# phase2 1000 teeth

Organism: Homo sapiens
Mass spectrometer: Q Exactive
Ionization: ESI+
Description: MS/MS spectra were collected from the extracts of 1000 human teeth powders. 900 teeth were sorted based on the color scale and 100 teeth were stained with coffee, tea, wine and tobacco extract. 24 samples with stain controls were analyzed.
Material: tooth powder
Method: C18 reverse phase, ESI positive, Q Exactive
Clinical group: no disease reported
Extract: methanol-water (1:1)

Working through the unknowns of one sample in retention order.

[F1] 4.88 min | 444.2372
- tall (33-100%): 143.070 [C7H11O3+], 173.096 [C12H13O+], 191.106 [C12H15O2+]
- medium (8-33%): 113.060 [C6H9O2+], 135.080 [C9H11O+], 277.143 [C16H21O4+]
- short (0-8%): 87.044 [C4H7O2+], 145.065, 161.096, 305.152
Call: Likely C=C(C)C(=O)OCC(O)COc1ccc(C(C)(C)c2ccc(OCC3CO3)cc2)cc1 (C25H30O6, [M+NH4]+). Likely class: Benzene and substituted derivatives.
Chance of each structure for C25H30O6 [M+NH4]+: 0.72 C=C(C)C(=O)OCC(O)COc1ccc(C(C)(C)c2ccc(OCC3CO3)cc2)cc1; 0.28 not listed

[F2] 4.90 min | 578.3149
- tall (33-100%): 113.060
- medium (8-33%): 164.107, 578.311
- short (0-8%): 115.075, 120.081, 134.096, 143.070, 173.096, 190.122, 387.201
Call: Formula candidates: C27H48NO12+ 0.81; C31H48NO7S+ 0.15. If right, neutral C27H47NO12, [M+H]+. If C27H48NO12+: main product ions: 190.122 C12H16NO+, 164.107 C10H14NO+, 143.070 C7H11O3+, 120.081 C8H10N+, 113.060 C6H9O2+.

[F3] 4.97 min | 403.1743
- tall (33-100%): 193.086 [C11H13O3+]
- medium (8-33%): 121.028 [C7H5O2+], 139.039 [C7H7O3+], 175.075 [C11H11O2+]
- short (0-8%): 123.044 [C7H7O2+], 147.080, 151.039, 265.143
Call: Likely formula C22H26O7 ([M+H]+, ion C22H27O7+). Likely class: Benzene and substituted derivatives.

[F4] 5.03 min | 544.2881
- tall (33-100%): 143.070 [C7H11O3+], 173.096 [C12H13O+]
- medium (8-33%): 91.054 [C7H7+], 113.060 [C6H9O2+], 133.065 [C9H9O+], 135.080 [C9H11O+], 161.096 [C11H13O+], 191.106 [C12H15O2+], 209.117 [C12H17O3+], 277.143 [C16H21O4+]
Call: Likely formula C30H38O8 ([M+NH4]+, ion C30H42NO8+). Likely class: Benzene and substituted derivatives. This scan alone may not settle the call.
Chance of each structure for C30H38O8 [M+NH4]+: 0.10 C=C(C)C(=O)OCC(O)COc1ccc(C(C)(C)c2ccc(OCC(O)COC(=O)C(=C)CC)cc2)cc1 (in silico); 0.90 not listed

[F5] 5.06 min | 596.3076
- tall (33-100%): 91.054 [C7H7+], 113.059 [C6H9O2+], 193.086 [C11H13O3+]
- short (0-8%): 95.085, 123.080 [C8H11O+], 151.075 [C9H11O2+], 343.154, 361.164
Call: Best ion formula, uncertain: C25H51NNaO11S+. This ion alone may not settle the call.

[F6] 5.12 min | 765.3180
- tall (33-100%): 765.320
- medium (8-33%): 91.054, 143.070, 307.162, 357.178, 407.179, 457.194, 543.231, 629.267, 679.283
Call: Small ions: 91.054 C7H7+.

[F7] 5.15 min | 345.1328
- tall (33-100%): 193.086 [C11H13O3+]
- medium (8-33%): 121.028 [C7H5O2+], 135.044 [C8H7O2+], 139.039 [C7H7O3+]
- short (0-8%): 151.039, 175.075 [C11H11O2+], 207.101 [C12H15O3+]
Call: Likely formula C19H20O6 ([M+H]+, ion C19H21O6+).

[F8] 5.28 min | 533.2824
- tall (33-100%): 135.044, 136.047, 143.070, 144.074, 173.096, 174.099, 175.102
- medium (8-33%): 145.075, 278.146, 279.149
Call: Unknown.

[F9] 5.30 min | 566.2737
- tall (33-100%): 105.033 [C7H5O+], 135.080 [C9H11O+], 143.070 [C7H11O3+], 173.096 [C12H13O+], 179.070 [C10H11O3+], 209.117 [C12H17O3+]
- medium (8-33%): 191.106 [C12H15O2+], 247.096 [C14H15O4+], 277.143 [C16H21O4+], 313.142
Call: Best ion formula, uncertain: C30H41NNaO8+. This ion alone may not settle the call.

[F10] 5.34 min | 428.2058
- tall (33-100%): 119.085 [C9H11+]
- medium (8-33%): 113.060 [C6H9O2+], 135.080 [C9H11O+], 165.073, 237.094
- short (0-8%): 91.054, 107.085, 114.068, 133.065, 263.127
Call: Best ion formula, uncertain: C24H30NO6+.

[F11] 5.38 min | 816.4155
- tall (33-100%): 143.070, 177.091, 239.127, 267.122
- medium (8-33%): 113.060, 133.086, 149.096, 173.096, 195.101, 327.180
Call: No annotation.

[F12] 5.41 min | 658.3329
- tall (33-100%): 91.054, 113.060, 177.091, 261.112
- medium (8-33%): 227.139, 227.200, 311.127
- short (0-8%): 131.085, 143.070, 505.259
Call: Small ions: 91.054 C7H7+. Formula candidates: C32H53NO11P+ 0.10.

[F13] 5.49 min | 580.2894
- tall (33-100%): 91.054 [C7H7+], 135.044 [C8H7O2+], 173.096 [C12H13O+], 193.086 [C11H13O3+]
- medium (8-33%): 143.070 [C7H11O3+], 327.159 [C20H23O4+]
- short (0-8%): 113.060 [C6H9O2+], 131.049 [C9H7O+], 145.065 [C10H9O+], 277.142 [C16H21O4+]
Call: Best ion formula, uncertain: C33H42NO8+.

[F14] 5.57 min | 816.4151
- tall (33-100%): 113.060 [C6H9O2+]
- medium (8-33%): 109.065 [C7H9O+], 127.075 [C7H11O2+], 143.070 [C7H11O3+], 173.096 [C12H13O+]
- short (0-8%): 81.070 [C6H9+], 135.080 [C9H11O+], 153.091 [C9H13O2+], 181.086 [C10H13O3+], 229.107 [C11H17O5+]
Call: Best ion formula, uncertain: C43H62NO14+.

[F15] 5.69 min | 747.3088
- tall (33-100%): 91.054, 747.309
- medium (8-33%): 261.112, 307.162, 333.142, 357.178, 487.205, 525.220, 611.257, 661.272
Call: Small ions: 91.054 C7H7+.

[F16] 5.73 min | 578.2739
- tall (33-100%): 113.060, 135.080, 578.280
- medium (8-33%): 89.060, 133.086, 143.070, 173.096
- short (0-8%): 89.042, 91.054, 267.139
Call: Small ions: 91.054 C7H7+, 89.060 C4H9O2+. Formula candidates: C33H40NO8+ 0.34.

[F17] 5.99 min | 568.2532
- tall (33-100%): 135.044 [C8H7O2+], 193.086 [C11H13O3+], 207.101 [C12H15O3+]
- medium (8-33%): 121.028 [C7H5O2+], 139.039 [C7H7O3+], 175.075 [C11H11O2+], 385.165 [C22H25O6+]
- short (0-8%): 147.081, 153.055 [C8H9O3+], 247.133 [C15H19O3+]
Call: Best ion formula, uncertain: C31H38NO9+.

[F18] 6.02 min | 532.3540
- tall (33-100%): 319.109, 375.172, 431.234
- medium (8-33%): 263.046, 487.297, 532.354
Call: Best ion formula, uncertain: C24H54NO9S+. This scan alone may not settle the call.

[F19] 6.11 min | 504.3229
- tall (33-100%): 319.109 [C17H20O4P+], 375.172 [C21H28O4P+], 431.234 [C25H36O4P+ (C4H11N lost)]
- medium (8-33%): 263.046 [C13H12O4P+], 487.297 [C29H44O4P+ (NH3 lost)]
Call: Tentatively CC(C)(C)c1cc2c(c(C(C)(C)C)c1)OP(=O)(O)Oc1c(cc(C(C)(C)C)cc1C(C)(C)C)C2 (C29H43O4P, [M+NH4]+).
Chance of each structure for C29H43O4P [M+NH4]+: 0.63 CC(C)(C)c1cc2c(c(C(C)(C)C)c1)OP(=O)(O)Oc1c(cc(C(C)(C)C)cc1C(C)(C)C)C2; 0.37 not listed

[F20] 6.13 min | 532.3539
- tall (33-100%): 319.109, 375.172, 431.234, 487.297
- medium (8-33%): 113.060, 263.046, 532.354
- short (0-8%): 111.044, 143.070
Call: Best ion formula, uncertain: C24H54NO9S+. This scan alone may not settle the call.

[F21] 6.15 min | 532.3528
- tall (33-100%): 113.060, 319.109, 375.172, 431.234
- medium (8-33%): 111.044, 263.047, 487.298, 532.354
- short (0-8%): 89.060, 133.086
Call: Best ion formula, uncertain: C24H54NO9S+. This scan alone may not settle the call.

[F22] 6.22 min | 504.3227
- tall (33-100%): 319.109 [C17H20O4P+], 375.172 [C21H28O4P+], 431.234 [C25H36O4P+ (C4H11N lost)]
- medium (8-33%): 263.046 [C13H12O4P+], 487.297 [C29H44O4P+ (NH3 lost)]
- short (0-8%): 113.060, 213.113, 241.107
Call: Tentatively CC(C)(C)c1cc2c(c(C(C)(C)C)c1)OP(=O)(O)Oc1c(cc(C(C)(C)C)cc1C(C)(C)C)C2 (C29H43O4P, [M+NH4]+).
Chance of each structure for C29H43O4P [M+NH4]+: 0.63 CC(C)(C)c1cc2c(c(C(C)(C)C)c1)OP(=O)(O)Oc1c(cc(C(C)(C)C)cc1C(C)(C)C)C2; 0.37 not listed

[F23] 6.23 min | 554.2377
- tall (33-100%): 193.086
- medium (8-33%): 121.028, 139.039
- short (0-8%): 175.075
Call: Formula candidates: C30H36NO9+ 0.26.

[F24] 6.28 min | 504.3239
- tall (33-100%): 319.109 [C17H20O4P+], 375.172 [C21H28O4P+], 431.234 [C25H36O4P+ (C4H11N lost)]
- medium (8-33%): 213.112, 241.107, 263.046 [C13H12O4P+], 487.297 [C29H44O4P+ (NH3 lost)]
- short (0-8%): 89.060, 113.060, 329.157
Call: Tentatively CC(C)(C)c1cc2c(c(C(C)(C)C)c1)OP(=O)(O)Oc1c(cc(C(C)(C)C)cc1C(C)(C)C)C2 (C29H43O4P, [M+NH4]+).
Chance of each structure for C29H43O4P [M+NH4]+: 0.62 CC(C)(C)c1cc2c(c(C(C)(C)C)c1)OP(=O)(O)Oc1c(cc(C(C)(C)C)cc1C(C)(C)C)C2; 0.38 not listed

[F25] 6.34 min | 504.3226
- tall (33-100%): 319.109 [C17H20O4P+], 375.172 [C21H28O4P+], 431.234 [C25H36O4P+ (C4H11N lost)]
- medium (8-33%): 263.046 [C13H12O4P+], 487.297 [C29H44O4P+ (NH3 lost)]
- short (0-8%): 89.060, 113.060, 213.112, 241.106, 329.158
Call: Tentatively CC(C)(C)c1cc2c(c(C(C)(C)C)c1)OP(=O)(O)Oc1c(cc(C(C)(C)C)cc1C(C)(C)C)C2 (C29H43O4P, [M+NH4]+).
Chance of each structure for C29H43O4P [M+NH4]+: 0.63 CC(C)(C)c1cc2c(c(C(C)(C)C)c1)OP(=O)(O)Oc1c(cc(C(C)(C)C)cc1C(C)(C)C)C2; 0.37 not listed

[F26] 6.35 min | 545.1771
- tall (33-100%): 305.135 [C15H22NaO5+], 425.157
- medium (8-33%): 233.078 [C11H14NaO4+], 545.178 [C29H30NaO9+ precursor]
- short (0-8%): 193.086, 215.067 [C11H12NaO3+], 287.125 [C15H20NaO4+]
Call: Likely formula C29H30O9 ([M+Na]+, ion C29H30NaO9+).

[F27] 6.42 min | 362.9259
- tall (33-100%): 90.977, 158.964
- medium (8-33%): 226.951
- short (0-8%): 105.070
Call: Reads as inorganic or metal-containing ion.

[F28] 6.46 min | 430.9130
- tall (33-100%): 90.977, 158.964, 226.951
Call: Reads as salt cluster ion (C6H6O12Na7+).

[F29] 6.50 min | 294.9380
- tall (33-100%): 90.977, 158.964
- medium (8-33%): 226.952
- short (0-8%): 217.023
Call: Reads as inorganic or metal-containing ion.

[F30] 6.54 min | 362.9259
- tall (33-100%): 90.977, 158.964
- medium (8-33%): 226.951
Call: Reads as salt cluster ion (C5H5O10Na6+).
